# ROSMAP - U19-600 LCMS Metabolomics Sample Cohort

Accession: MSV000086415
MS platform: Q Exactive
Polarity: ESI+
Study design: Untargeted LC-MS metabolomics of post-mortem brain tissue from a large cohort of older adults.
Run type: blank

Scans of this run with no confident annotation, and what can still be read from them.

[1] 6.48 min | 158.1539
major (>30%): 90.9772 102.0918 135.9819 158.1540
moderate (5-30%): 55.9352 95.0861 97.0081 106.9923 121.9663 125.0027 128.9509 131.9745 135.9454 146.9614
Composition C9H20NO+; not identified further. A better scan would help confirm this. Some main peaks are unassigned, so the spectrum may be mixed.

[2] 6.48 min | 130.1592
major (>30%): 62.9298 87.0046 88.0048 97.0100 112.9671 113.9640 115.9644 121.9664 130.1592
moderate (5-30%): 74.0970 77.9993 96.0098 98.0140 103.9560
Best ion formula, uncertain: C8H20N+. A better scan would help confirm this. Some main peaks are unassigned, so the spectrum may be mixed.

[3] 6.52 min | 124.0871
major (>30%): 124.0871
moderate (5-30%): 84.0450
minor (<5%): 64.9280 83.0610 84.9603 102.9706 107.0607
Best ion formula, uncertain: C6H10N3+.

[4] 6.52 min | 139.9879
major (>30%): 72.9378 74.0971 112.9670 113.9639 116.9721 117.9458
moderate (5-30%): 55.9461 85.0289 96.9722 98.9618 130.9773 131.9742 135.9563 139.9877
Reads as inorganic or metal-containing ion. Estimated probability 0.80.

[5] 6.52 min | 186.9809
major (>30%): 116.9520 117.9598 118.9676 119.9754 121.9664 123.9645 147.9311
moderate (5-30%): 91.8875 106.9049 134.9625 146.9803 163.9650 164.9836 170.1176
Reads as inorganic or metal-containing ion. Estimated probability 0.80.

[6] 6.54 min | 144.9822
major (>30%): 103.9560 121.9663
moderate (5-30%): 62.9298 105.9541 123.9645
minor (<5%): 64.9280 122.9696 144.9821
Reads as inorganic or metal-containing ion. Estimated probability 0.80.

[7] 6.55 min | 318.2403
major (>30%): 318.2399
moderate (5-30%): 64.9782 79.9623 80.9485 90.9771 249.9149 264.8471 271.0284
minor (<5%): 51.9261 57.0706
Composition C18H33NNaO2+; not identified further. Another ion of the same compound would help confirm this.

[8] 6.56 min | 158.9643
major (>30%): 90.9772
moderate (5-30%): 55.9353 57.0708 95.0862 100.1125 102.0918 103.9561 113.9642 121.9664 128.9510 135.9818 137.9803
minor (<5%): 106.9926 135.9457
Reads as inorganic or metal-containing ion. A better scan would help confirm this. Estimated probability 0.78.

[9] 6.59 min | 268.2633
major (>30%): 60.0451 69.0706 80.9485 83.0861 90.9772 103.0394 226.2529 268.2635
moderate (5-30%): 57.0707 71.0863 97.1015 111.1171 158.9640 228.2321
Best ion formula, uncertain: C17H34NO+. Estimated probability 0.80.
Assigned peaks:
  57.0707 C4H9+
  60.0451 C2H6NO+
  69.0706 C5H9+
  71.0863 C5H11+
  83.0861 C6H11+
  97.1015 C7H13+
  111.1171 C8H15+
  226.2529 C15H32N+ (loss of C2H2O)
  228.2321 C14H30NO+ (loss of C3H4)
  268.2635 C17H34NO+ (precursor)
Ranked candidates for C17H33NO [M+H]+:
  N-[(E)-pentadec-2-enyl]acetamide, CCCCCCCCCCCCC=CCNC(C)=O: 0.20
  other: 0.80

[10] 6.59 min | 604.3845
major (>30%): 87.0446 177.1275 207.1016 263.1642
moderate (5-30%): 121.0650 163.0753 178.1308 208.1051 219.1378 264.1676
Likely Cc1cc(CCC(=O)OCCOCCOCCOC(=O)CCc2cc(C)c(O)c(C(C)(C)C)c2)cc(C(C)(C)C)c1O (C34H50O8, [M+NH4]+). Estimated probability 0.85.
Assigned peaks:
  87.0446 C4H7O2+
  121.0650 C8H9O+
  163.0753 C10H11O2+
  177.1275 C12H17O+ (piece *Cc1cc(C)c(O)c(C(C)(C)C)c1)
  207.1016 C12H15O3+
  219.1378 C14H19O2+ (piece *C(=O)CCc1cc(C)c(O)c(C(C)(C)C)c1)
  263.1642 C16H23O3+ (piece *CCOC(=O)CCc1cc(C)c(O)c(C(C)(C)C)c1)
Ranked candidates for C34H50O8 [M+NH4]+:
  Cc1cc(CCC(=O)OCCOCCOCCOC(=O)CCc2cc(C)c(O)c(C(C)(C)C)c2)cc(C(C)(C)C)c1O: 0.85
  other: 0.15

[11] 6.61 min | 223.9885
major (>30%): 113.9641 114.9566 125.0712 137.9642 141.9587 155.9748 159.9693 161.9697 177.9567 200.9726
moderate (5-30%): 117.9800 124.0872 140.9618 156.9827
Reads as inorganic or metal-containing ion. Estimated probability 0.80.

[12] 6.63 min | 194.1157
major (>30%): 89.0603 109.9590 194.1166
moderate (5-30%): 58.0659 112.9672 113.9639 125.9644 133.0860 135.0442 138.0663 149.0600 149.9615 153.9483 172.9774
Best ion formula, uncertain: C9H17NNaO2+. Another ion of the same compound would help confirm this.

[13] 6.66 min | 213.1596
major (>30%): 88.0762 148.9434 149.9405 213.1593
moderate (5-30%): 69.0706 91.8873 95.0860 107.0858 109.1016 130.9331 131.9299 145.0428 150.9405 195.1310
Ion C11H21N2O2+, likely [M+H]+ of C11H20N2O2; structure open.

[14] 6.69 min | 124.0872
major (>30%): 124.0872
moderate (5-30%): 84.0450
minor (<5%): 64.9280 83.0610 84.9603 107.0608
Best ion formula, uncertain: C6H10N3+.

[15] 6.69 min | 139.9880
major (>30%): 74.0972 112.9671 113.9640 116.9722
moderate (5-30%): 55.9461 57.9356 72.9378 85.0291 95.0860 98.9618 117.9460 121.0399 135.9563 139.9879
Reads as inorganic or metal-containing ion. A better scan would help confirm this. Estimated probability 0.78.

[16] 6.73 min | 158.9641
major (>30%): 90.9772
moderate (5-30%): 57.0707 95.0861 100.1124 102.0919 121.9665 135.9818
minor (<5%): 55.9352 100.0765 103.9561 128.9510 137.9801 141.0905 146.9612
Reads as inorganic or metal-containing ion. A better scan would help confirm this. Estimated probability 0.78.

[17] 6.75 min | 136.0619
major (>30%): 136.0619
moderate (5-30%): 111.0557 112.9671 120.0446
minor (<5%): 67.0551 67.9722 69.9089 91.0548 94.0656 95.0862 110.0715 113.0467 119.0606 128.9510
Composition C5H6N5+; not identified further. A better scan would help confirm this.

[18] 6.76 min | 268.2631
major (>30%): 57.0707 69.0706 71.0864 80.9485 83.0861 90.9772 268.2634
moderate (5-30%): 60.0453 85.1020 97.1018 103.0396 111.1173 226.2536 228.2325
Composition C17H34NO+; not identified further. Estimated probability 0.99.
Assigned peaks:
  57.0707 C4H9+
  60.0453 C2H6NO+
  69.0706 C5H9+
  71.0864 C5H11+
  83.0861 C6H11+
  85.1020 C6H13+
  97.1018 C7H13+
  111.1173 C8H15+
  226.2536 C15H32N+ (loss of C2H2O)
  228.2325 C14H30NO+ (loss of C3H4)
  268.2634 C17H34NO+ (precursor)

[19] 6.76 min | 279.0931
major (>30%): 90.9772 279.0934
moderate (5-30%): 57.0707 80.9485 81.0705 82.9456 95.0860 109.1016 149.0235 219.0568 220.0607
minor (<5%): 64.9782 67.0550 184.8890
Composition C18H16OP+; not identified further. Some main peaks are unassigned, so the spectrum may be mixed.

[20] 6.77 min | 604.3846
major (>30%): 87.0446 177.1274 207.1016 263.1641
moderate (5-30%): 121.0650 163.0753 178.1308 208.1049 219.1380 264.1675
Likely Cc1cc(CCC(=O)OCCOCCOCCOC(=O)CCc2cc(C)c(O)c(C(C)(C)C)c2)cc(C(C)(C)C)c1O (C34H50O8, [M+NH4]+). Estimated probability 0.85.
Assigned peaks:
  87.0446 C4H7O2+
  121.0650 C8H9O+
  163.0753 C10H11O2+
  177.1274 C12H17O+ (piece *Cc1cc(C)c(O)c(C(C)(C)C)c1)
  207.1016 C12H15O3+
  219.1380 C14H19O2+ (piece *C(=O)CCc1cc(C)c(O)c(C(C)(C)C)c1)
  263.1641 C16H23O3+ (piece *CCOC(=O)CCc1cc(C)c(O)c(C(C)(C)C)c1)
Ranked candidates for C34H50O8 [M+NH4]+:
  Cc1cc(CCC(=O)OCCOCCOCCOC(=O)CCc2cc(C)c(O)c(C(C)(C)C)c2)cc(C(C)(C)C)c1O: 0.85
  other: 0.15

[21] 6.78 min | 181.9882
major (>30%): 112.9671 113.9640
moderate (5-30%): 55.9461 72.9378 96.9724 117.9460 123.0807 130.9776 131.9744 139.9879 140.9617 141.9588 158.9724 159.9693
Reads as inorganic or metal-containing ion. Estimated probability 0.80.

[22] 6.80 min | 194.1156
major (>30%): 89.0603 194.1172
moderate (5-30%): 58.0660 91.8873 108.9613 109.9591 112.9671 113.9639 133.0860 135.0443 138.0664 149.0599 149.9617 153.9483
No confident match or formula.

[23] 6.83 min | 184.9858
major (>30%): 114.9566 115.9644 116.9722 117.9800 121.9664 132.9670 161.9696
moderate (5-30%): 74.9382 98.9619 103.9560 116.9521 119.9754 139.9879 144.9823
Reads as inorganic or metal-containing ion. Estimated probability 0.80.

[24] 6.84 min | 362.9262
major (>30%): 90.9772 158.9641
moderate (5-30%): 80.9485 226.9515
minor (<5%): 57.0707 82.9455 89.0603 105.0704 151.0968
Probably not a sample metabolite as such: salt cluster ion, C5H5O10Na6+. Estimated probability 0.94.

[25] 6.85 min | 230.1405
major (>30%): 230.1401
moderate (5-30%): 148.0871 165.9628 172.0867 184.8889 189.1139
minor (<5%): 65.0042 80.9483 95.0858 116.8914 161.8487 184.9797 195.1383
Composition C12H16N5+; not identified further. A better scan would help confirm this.

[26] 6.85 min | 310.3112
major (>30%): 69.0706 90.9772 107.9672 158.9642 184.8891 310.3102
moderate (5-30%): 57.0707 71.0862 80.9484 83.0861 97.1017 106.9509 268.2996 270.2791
Best ion formula, uncertain: C20H40NO+. A better scan would help confirm this. Some main peaks are unassigned, so the spectrum may be mixed.

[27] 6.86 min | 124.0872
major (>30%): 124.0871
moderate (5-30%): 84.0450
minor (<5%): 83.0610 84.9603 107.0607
Best ion formula, uncertain: C6H10N3+.

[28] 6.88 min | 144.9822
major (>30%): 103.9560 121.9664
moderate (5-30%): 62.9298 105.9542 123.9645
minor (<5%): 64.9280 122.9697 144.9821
Reads as inorganic or metal-containing ion. Estimated probability 0.80.

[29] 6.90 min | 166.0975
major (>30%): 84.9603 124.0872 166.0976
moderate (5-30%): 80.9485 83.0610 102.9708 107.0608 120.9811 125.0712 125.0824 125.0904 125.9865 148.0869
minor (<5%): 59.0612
Ion C8H12N3O+, likely [M+H]+ of C8H11N3O; structure open.
